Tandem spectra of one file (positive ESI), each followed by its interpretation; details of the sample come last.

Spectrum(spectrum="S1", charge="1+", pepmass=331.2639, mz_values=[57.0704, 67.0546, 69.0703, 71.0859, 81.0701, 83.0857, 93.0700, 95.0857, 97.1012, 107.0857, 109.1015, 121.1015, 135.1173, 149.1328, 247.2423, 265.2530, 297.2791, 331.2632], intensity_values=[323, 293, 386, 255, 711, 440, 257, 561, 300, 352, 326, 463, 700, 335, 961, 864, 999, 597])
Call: Ion formula C22H35O2+; adduct and structure open. Confidence 1.00. RT = 6.7 min.
Peak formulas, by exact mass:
  m/z 331.2632 C22H35O2+ precursor
  m/z 265.2530 C18H33O+ (C4H2O lost)
  m/z 247.2423 C18H31+ (C4H4O2 lost)
  m/z 149.1328 C11H17+
  m/z 135.1173 C10H15+
  m/z 121.1015 C9H13+
  m/z 109.1015 C8H13+
  m/z 107.0857 C8H11+
  m/z 97.1012 C7H13+
  m/z 95.0857 C7H11+
  m/z 93.0700 C7H9+
  m/z 83.0857 C6H11+
  m/z 81.0701 C6H9+
  m/z 71.0859 C5H11+
  m/z 69.0703 C5H9+
  m/z 67.0546 C5H7+
  m/z 57.0704 C4H9+

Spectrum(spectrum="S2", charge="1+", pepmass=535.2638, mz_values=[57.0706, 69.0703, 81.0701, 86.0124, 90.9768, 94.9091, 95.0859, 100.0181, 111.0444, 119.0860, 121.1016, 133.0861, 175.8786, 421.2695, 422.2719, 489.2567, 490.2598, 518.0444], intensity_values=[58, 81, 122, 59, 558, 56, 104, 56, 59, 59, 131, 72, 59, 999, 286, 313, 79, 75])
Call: By mass alone: 133.0861 C6H13O3+, 121.1016 C9H13+, 119.0860 C9H11+, 111.0444 C6H7O2+, 95.0859 C7H11+, 81.0701 C6H9+, 69.0703 C5H9+, 57.0706 C4H9+. RT = 5.8 min

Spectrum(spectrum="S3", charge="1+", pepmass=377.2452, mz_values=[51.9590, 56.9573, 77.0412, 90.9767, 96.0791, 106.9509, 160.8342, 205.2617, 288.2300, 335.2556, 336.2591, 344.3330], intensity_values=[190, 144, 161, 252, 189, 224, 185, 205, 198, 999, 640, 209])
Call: Ion formula probably C21H38KO3+. Another ion of the same compound would help confirm this. RT = 6.2 min

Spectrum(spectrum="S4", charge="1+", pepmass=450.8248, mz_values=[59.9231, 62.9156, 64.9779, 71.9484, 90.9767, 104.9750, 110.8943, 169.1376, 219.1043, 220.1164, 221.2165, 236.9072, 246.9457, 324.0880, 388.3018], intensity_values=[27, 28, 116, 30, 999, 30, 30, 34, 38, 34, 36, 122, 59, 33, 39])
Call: Reads as inorganic or metal-containing ion. Confidence 0.80. RT = 8.5 min

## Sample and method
Sample origin: Homo sapiens
MS platform: Q Exactive
Run details: material form: aqueous; method: Q Exactive, C18 reverse phase, positive mode; treatment: omnivore diet; extract: methanol-water (1:1); material: feces
Study: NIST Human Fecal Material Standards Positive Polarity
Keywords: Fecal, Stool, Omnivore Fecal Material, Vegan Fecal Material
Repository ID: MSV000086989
